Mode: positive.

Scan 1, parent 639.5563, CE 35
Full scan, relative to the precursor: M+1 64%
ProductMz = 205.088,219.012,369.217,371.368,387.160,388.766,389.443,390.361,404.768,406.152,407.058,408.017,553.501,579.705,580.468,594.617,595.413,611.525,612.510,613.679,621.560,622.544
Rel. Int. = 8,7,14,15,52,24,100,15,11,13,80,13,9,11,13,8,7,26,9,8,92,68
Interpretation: Tentative composition C39H75O6+. A better scan would help confirm this. Some main peaks are unassigned, so the spectrum may be mixed. Retention time: 95.7 min.

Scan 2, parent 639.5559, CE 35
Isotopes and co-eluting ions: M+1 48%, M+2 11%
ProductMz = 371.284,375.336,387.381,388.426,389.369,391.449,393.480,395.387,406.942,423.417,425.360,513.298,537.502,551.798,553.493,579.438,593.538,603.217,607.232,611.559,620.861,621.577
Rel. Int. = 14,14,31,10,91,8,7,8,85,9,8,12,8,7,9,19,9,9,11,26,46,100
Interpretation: Tentative composition C39H75O6+. A better scan would help confirm this. Some main peaks are unassigned, so the spectrum may be mixed. Retention time: 95.8 min.

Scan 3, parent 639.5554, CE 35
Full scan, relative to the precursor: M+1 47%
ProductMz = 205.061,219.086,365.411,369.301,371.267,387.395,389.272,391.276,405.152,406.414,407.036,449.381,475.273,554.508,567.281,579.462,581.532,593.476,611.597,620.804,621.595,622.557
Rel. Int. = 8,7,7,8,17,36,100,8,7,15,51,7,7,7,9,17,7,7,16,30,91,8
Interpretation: Tentative composition C39H75O6+. A better scan would help confirm this. Some main peaks are unassigned, so the spectrum may be mixed. Retention time: 95.7 min.

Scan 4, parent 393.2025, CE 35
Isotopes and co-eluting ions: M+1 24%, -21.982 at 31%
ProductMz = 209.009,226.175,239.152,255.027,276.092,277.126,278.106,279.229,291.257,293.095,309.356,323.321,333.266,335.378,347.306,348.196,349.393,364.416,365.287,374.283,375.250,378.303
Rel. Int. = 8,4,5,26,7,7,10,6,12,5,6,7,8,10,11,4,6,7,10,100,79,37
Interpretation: Tentative composition C23H30NaO4+. Another ion of the same compound would help confirm this. Some main peaks are unassigned, so the spectrum may be mixed. Retention time: 95.5 min.

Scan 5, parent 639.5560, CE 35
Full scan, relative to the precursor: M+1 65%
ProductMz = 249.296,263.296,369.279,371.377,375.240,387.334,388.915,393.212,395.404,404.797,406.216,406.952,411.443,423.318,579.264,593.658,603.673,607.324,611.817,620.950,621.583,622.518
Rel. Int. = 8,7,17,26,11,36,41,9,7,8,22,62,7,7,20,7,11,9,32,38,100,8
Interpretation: Tentative composition C39H75O6+. A better scan would help confirm this. Some main peaks are unassigned, so the spectrum may be mixed. Retention time: 96.3 min.

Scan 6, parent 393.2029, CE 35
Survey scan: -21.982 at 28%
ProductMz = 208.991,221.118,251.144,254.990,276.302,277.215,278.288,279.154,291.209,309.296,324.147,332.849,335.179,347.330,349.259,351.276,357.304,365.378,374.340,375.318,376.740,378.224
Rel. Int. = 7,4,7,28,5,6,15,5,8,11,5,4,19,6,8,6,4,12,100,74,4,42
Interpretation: Tentative composition C23H30NaO4+. Another ion of the same compound would help confirm this. Some main peaks are unassigned, so the spectrum may be mixed. Retention time: 95.5 min.

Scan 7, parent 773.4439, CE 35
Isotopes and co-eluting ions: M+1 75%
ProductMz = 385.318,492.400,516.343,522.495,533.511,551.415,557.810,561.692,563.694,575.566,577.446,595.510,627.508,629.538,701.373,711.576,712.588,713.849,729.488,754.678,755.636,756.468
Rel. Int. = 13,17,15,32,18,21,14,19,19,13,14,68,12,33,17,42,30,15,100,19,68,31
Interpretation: Tentative composition C41H66NaO12+. Some main peaks are unassigned, so the spectrum may be mixed. Retention time: 96.1 min.

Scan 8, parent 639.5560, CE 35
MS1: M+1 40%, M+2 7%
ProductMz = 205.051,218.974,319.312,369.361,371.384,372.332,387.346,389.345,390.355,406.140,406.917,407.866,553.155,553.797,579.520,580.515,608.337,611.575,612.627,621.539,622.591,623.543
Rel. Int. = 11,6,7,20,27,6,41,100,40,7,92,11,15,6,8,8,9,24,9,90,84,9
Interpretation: Tentative composition C39H75O6+. A better scan would help confirm this. Some main peaks are unassigned, so the spectrum may be mixed. Retention time: 96.2 min.

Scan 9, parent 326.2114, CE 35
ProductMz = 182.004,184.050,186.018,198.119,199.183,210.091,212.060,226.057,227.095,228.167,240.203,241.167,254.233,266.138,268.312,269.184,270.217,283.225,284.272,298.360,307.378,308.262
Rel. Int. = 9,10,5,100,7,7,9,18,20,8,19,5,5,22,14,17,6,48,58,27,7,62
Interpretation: Tentative composition C21H28NO2+. Some main peaks are unassigned, so the spectrum may be mixed. Retention time: 96.1 min.

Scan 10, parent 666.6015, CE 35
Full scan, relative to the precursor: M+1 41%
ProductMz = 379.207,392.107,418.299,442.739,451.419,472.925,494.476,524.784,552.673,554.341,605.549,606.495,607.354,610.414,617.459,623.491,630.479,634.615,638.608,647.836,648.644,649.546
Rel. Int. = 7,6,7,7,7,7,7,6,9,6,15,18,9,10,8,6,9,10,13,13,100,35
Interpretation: Tentative composition C41H80NO5+. A better scan would help confirm this. Some main peaks are unassigned, so the spectrum may be mixed. Retention time: 96.0 min.

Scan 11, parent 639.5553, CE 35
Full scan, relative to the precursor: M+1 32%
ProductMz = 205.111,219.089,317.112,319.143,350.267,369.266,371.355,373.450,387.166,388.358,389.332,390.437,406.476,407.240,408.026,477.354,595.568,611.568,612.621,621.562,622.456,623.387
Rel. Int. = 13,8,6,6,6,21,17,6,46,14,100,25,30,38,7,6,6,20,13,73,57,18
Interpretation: Tentative composition C39H75O6+. A better scan would help confirm this. Some main peaks are unassigned, so the spectrum may be mixed. Retention time: 96.2 min.

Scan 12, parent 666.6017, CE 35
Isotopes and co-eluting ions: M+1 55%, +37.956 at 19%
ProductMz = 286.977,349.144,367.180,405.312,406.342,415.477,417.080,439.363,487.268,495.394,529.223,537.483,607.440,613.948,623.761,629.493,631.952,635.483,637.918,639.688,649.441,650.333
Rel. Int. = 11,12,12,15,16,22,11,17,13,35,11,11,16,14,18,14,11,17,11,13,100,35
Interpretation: Tentative composition C41H80NO5+. A better scan would help confirm this. Some main peaks are unassigned, so the spectrum may be mixed. Retention time: 95.8 min.

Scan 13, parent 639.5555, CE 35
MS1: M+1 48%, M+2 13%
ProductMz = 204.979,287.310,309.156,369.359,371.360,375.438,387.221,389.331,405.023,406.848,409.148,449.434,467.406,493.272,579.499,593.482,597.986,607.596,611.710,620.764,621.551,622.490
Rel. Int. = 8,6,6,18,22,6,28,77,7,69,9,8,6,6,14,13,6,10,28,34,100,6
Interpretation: Tentative composition C39H75O6+. A better scan would help confirm this. Some main peaks are unassigned, so the spectrum may be mixed. Retention time: 96.3 min.

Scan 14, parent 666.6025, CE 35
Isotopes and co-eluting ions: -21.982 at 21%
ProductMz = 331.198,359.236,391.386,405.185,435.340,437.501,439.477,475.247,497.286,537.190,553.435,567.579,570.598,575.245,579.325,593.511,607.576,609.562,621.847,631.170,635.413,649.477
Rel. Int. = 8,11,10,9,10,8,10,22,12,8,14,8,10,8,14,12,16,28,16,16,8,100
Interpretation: Tentative composition C41H80NO5+. A better scan would help confirm this. Some main peaks are unassigned, so the spectrum may be mixed. Retention time: 95.8 min.

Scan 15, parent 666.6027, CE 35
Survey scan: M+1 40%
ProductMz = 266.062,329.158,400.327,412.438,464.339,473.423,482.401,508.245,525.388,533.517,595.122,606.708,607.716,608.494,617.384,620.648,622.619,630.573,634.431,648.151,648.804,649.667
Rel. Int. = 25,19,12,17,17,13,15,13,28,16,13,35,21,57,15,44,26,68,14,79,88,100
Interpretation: Tentative composition C41H80NO5+. A better scan would help confirm this. Some main peaks are unassigned, so the spectrum may be mixed. Retention time: 95.9 min.

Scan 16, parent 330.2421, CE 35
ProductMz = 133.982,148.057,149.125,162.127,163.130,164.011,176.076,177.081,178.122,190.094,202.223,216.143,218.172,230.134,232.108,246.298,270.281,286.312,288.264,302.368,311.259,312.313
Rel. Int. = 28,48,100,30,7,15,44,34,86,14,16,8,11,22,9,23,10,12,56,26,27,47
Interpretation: Tentative composition C21H32NO2+. Some main peaks are unassigned, so the spectrum may be mixed. Retention time: 96.3 min.

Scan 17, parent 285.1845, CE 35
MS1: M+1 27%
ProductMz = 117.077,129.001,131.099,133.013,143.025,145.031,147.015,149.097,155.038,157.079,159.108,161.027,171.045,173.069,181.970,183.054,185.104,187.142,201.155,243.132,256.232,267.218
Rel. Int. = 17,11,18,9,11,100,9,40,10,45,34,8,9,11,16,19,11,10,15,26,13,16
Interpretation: Tentative composition C19H25O2+. A better scan would help confirm this. Some main peaks are unassigned, so the spectrum may be mixed. Retention time: 95.5 min.

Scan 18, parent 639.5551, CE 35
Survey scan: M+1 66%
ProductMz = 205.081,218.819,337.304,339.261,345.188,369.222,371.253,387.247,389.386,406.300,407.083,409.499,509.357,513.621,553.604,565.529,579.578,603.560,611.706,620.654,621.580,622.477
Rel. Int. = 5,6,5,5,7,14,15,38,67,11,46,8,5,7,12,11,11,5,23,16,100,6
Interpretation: Tentative composition C39H75O6+. A better scan would help confirm this. Some main peaks are unassigned, so the spectrum may be mixed. Retention time: 95.7 min.

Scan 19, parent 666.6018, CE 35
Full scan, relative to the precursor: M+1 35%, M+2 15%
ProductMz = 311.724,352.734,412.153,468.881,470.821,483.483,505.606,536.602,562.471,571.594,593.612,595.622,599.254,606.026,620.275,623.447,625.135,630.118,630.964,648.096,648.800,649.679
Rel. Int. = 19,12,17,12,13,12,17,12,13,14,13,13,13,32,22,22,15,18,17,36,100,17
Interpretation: Tentative composition C41H80NO5+. A better scan would help confirm this. Some main peaks are unassigned, so the spectrum may be mixed. Retention time: 96.0 min.

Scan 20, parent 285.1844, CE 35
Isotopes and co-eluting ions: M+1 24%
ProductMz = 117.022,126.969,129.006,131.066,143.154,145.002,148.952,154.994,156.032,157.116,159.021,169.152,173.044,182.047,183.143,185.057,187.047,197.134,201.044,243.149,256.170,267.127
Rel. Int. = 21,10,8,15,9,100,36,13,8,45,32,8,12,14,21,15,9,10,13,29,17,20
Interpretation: Tentative composition C19H25O2+. A better scan would help confirm this. Some main peaks are unassigned, so the spectrum may be mixed. Retention time: 95.5 min.

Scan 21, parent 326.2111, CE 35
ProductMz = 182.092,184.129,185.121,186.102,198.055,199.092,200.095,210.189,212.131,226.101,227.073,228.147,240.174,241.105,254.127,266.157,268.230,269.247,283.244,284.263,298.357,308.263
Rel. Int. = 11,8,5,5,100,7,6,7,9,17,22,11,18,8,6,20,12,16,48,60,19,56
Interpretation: Tentative composition C21H28NO2+. Some main peaks are unassigned, so the spectrum may be mixed. Retention time: 96.1 min.

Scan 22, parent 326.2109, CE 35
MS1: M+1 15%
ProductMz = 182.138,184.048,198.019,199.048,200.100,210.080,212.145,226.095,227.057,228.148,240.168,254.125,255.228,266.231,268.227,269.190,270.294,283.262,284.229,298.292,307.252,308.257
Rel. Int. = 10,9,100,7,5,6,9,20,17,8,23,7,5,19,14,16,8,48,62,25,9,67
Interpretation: Tentative composition C21H28NO2+. A better scan would help confirm this. Some main peaks are unassigned, so the spectrum may be mixed. Retention time: 96.1 min.

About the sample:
Listed for the study as a whole: Petroselinum crispum, blank sample
Acquired on: LTQ-FT (Thermo Fisher Scientific)
This injection: treatment: cultivation shelf grown; cultivar: Paramount; organism: Petroselinum crispum
Data set: LC-MS analysis of parsley
Repository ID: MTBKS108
